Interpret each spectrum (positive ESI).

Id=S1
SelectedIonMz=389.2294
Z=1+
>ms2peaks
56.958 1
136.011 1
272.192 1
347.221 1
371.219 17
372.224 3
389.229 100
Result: Tentatively Arbaprostil, CCCCCC(C)(O)C=CC1C(O)CC(=O)C1CC=CCCCC(=O)O (C21H34O5, [M+Na]+). Retention 208 s.
Structure candidates for C21H34O5 [M+Na]+, most likely first: 0.55 Arbaprostil, CCCCCC(C)(O)C=CC1C(O)CC(=O)C1CC=CCCCC(=O)O; 0.07 CCCCC(C)C(O)C=CC1C(O)CC(=O)C1CC=CCCCC(=O)O; 0.06 15(R)-15-methyl Prostaglandin D2, CCCCCC(C)(O)C=CC1C(=O)CC(O)C1CC=CCCCC(=O)O; 0.32 not listed
Assigned peaks: 389.229 C21H34NaO5+ precursor; 371.219 C21H32NaO4+; 347.221 C21H31O4+

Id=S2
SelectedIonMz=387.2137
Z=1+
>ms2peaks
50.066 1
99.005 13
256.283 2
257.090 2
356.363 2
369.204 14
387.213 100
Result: Best ion formula, uncertain: C21H32NaO5+. Retention 210 s.
Assigned peaks: 387.213 C21H32NaO5+ precursor; 369.204 C21H30NaO4+; 99.005 C2H4NaO3+

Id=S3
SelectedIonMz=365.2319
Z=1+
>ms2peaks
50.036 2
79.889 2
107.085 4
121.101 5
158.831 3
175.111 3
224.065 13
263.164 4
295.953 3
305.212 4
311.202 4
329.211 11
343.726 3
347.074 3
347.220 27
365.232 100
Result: Tentatively Tetrahydrocortisone, CC12CCC(O)CC1CCC1C2C(=O)CC2(C)C1CCC2(O)C(=O)CO (C21H32O5, [M+H]+). Class: Steroids and steroid derivatives. Retention 211 s.
Structure candidates for C21H32O5 [M+H]+, most likely first: 0.64 Tetrahydrocortisone, CC12CCC(O)CC1CCC1C2C(=O)CC2(C)C1CCC2(O)C(=O)CO; 0.03 CC12CCC(=O)CC1CCC1C2C(=O)CC2(C)C1CCC2(O)C(O)CO; 0.33 not listed
Assigned peaks: 365.232 C21H33O5+ precursor; 347.220 C21H31O4+; 329.211 C21H29O3+; 263.164 C16H23O3+; 175.111 C12H15O+; 121.101 C9H13+; 107.085 C8H11+

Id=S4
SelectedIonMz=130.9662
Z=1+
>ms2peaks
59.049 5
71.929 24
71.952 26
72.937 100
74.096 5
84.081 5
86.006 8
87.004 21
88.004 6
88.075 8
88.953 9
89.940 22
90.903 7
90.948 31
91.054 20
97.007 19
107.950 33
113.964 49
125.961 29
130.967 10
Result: Likely inorganic or metal-containing ion. Retention 213 s.

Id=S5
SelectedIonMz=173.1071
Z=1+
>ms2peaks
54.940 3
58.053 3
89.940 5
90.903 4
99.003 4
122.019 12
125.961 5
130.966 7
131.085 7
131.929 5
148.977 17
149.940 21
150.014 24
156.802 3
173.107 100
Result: Likely inorganic or metal-containing ion. A better scan would help confirm this. Retention 213 s.

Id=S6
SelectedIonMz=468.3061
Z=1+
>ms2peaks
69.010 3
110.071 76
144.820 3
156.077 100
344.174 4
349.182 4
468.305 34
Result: Best ion formula, uncertain: C24H42N3O6+. Retention 215 s.
Assigned peaks: 468.305 C24H42N3O6+ precursor; 156.077 C6H10N3O2+; 110.071 C5H8N3+

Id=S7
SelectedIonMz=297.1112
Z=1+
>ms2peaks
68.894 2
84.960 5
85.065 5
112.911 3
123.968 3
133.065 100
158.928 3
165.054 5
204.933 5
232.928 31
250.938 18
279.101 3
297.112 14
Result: Composition C18H17O4+; not identified further. A better scan would help confirm this. Retention 217 s.
Structure candidates for C18H18O5 [M+H-H2O]+, most likely first: 0.09 5-Hydroxyenterolactone, O=C1OCC(Cc2cccc(O)c2)C1Cc1cc(O)cc(O)c1; 0.03 4-Hydroxyenterolactone, O=C1OCC(Cc2cccc(O)c2)C1Cc1ccc(O)c(O)c1; 0.88 not listed
Assigned peaks: 297.112 C18H17O4+ precursor; 165.054 C9H9O3+; 133.065 C9H9O+; 85.065 C5H9O+

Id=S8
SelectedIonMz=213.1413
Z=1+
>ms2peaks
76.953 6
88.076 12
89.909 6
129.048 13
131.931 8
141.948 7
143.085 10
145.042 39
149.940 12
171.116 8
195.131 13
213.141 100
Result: Likely inorganic or metal-containing ion. A better scan would help confirm this. Retention 218 s.

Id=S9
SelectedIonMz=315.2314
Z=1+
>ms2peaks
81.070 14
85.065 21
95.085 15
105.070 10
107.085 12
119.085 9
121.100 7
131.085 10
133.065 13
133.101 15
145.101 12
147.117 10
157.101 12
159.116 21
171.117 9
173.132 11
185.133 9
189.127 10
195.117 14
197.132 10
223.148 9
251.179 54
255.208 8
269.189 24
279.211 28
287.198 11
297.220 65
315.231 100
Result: Composition C21H31O2+; not identified further. Class: Steroids and steroid derivatives. Retention 219 s.
Structure candidates, most likely first: 0.23 7-Dehydropregnenolone, CC(=O)C1CCC2C3=CC=C4CC(O)CCC4(C)C3CCC12C as [M+H]+; 0.14 Alfaxalone, CC(=O)C1CCC2C3CCC4CC(O)CCC4(C)C3C(=O)CC12C as [M+H-H2O]+; 0.03 7alpha-hydroxypregnenolone, CC(=O)C1CCC2C3C(O)C=C4CC(O)CCC4(C)C3CCC12C as [M+H-H2O]+; 0.60 not listed
Assigned peaks: 315.231 C21H31O2+ precursor; 279.211 C21H27+; 269.189 C19H25O+; 251.179 C19H23+; 197.132 C15H17+; 189.127 C13H17O+; 185.133 C14H17+; 173.132 C13H17+; 171.117 C13H15+; 159.116 C12H15+; 157.101 C12H13+; 147.117 C11H15+; 145.101 C11H13+; 133.101 C10H13+; 133.065 C9H9O+; 131.085 C10H11+; 121.100 C9H13+; 119.085 C9H11+; 107.085 C8H11+; 105.070 C8H9+; 95.085 C7H11+; 85.065 C5H9O+; 81.070 C6H9+

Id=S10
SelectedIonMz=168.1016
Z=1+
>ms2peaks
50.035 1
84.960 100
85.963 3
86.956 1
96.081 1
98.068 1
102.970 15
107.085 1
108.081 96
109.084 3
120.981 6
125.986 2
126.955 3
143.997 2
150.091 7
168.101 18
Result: Best ion formula, uncertain: C9H14NO2+. Some main peaks are unassigned, so the spectrum may be mixed. Retention 220 s.

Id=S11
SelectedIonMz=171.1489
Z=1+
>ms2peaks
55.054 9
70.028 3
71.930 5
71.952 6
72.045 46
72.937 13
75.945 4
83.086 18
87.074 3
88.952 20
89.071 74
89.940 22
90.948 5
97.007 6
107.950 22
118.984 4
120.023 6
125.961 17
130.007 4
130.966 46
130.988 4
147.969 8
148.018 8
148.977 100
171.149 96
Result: Best ion formula, uncertain: C9H19N2O+. Retention 227 s.

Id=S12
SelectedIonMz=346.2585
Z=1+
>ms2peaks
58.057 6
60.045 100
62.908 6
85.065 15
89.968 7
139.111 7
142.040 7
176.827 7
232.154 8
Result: Best ion formula, uncertain: C18H36NO5+. A better scan would help confirm this. Retention 229 s.
Assigned peaks: 232.154 C11H22NO4+; 139.111 C9H15O+; 85.065 C5H9O+; 60.045 C2H6NO+

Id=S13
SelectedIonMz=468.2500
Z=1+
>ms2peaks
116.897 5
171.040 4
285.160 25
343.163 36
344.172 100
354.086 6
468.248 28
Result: Best ion formula, uncertain: C26H39KNO4+. This ion alone may not settle the call. Retention 231 s.

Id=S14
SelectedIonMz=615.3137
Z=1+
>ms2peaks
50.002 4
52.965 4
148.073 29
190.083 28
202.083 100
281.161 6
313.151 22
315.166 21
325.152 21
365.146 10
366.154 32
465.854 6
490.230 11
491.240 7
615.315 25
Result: Tentatively Urobilinogen, CCC1=C(C)C(Cc2[nH]c(Cc3[nH]c(CC4NC(=O)C(C)=C4CC)c(C)c3CCC(=O)O)c(CCC(=O)O)c2C)NC1=O (C33H44N4O6, [M+Na]+). Class: Tetrapyrroles and derivatives. Retention 232 s.
Structure candidates for C33H44N4O6 [M+Na]+, most likely first: 0.69 Urobilinogen, CCC1=C(C)C(Cc2[nH]c(Cc3[nH]c(CC4NC(=O)C(C)=C4CC)c(C)c3CCC(=O)O)c(CCC(=O)O)c2C)NC1=O; 0.08 CCC1=C(C)C(Cc2[nH]c(Cc3[nH]c(CC4NC(=O)C(CC)=C4C)c(C)c3CCC(=O)O)c(CCC(=O)O)c2C)NC1=O; 0.23 not listed
Assigned peaks: 615.315 C33H44N4NaO6+ precursor; 490.230 C26H33N3NaO5+; 365.146 C19H22N2NaO4+; 325.152 C17H22N2NaO3+; 315.166 C13H23N4O5+; 313.151 C16H22N2NaO3+; 281.161 C16H22N2NaO+; 202.083 C10H13NNaO2+; 190.083 C9H13NNaO2+; 148.073 C7H11NNaO+; 50.002 C3N+

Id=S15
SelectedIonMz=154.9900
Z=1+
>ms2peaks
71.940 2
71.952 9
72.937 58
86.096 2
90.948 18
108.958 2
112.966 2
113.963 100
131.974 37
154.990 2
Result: Likely inorganic or metal-containing ion. Retention 236 s.

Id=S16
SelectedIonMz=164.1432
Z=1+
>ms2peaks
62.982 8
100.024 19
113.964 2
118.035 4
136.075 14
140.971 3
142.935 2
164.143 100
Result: Composition C11H18N+; not identified further. A better scan would help confirm this. Retention 237 s.

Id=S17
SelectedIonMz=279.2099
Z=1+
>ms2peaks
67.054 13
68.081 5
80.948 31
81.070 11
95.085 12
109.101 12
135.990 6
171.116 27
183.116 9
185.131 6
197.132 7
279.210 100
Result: Best ion formula, uncertain: C21H27+. A better scan would help confirm this. Retention 242 s.
Assigned peaks: 279.210 C21H27+ precursor; 197.132 C15H17+; 185.131 C14H17+; 183.116 C14H15+; 171.116 C13H15+; 109.101 C8H13+; 95.085 C7H11+; 81.070 C6H9+; 67.054 C5H7+

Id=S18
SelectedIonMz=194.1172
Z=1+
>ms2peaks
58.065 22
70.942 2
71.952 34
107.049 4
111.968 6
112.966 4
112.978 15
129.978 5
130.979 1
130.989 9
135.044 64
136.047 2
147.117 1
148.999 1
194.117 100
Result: C11H16NO2+; most likely C11H16NO2 as [M]+. No structure assigned. Retention 243 s.
Structure candidates for C11H16NO2 [M]+, most likely first: 0.48 (4-carboxyphenyl)methyl-trimethylazanium, C[N+](C)(C)Cc1ccc(C(=O)O)cc1; 0.03 (3-carboxyphenyl)methyl-trimethylazanium, C[N+](C)(C)Cc1cccc(C(=O)O)c1; 0.49 not listed
Assigned peaks: 194.117 C11H16NO2+ precursor; 135.044 C8H7O2+; 107.049 C7H7O+; 58.065 C3H8N+

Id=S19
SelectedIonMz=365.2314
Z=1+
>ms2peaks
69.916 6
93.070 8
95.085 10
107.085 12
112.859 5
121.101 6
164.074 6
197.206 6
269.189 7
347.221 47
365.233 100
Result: Tentatively Tetrahydrocortisone, CC12CCC(O)CC1CCC1C2C(=O)CC2(C)C1CCC2(O)C(=O)CO (C21H32O5, [M+H]+). Retention 246 s.
Structure candidates for C21H32O5 [M+H]+, most likely first: 0.55 Tetrahydrocortisone, CC12CCC(O)CC1CCC1C2C(=O)CC2(C)C1CCC2(O)C(=O)CO; 0.05 O=C1OCC1C1(CCCCC(O)CCCCC2(C3COC3=O)CC2)CC1; 0.05 CCC(C)C(=O)C1C(=O)C(CC=C(C)C)C(O)(C(=O)CCC(C)C)C1=O; 0.35 not listed
Assigned peaks: 365.233 C21H33O5+ precursor; 347.221 C21H31O4+; 269.189 C19H25O+; 121.101 C9H13+; 107.085 C8H11+; 95.085 C7H11+; 93.070 C7H9+

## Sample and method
Organism or sample type: Rattus
Instrument: Q Exactive
Preparation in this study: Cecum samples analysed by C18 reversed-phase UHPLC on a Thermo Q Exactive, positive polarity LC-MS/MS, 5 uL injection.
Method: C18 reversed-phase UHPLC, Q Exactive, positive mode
Material: cecum
Dataset: SEED - Rat Cecum
Keywords: SEED, CMI, rat, cecum
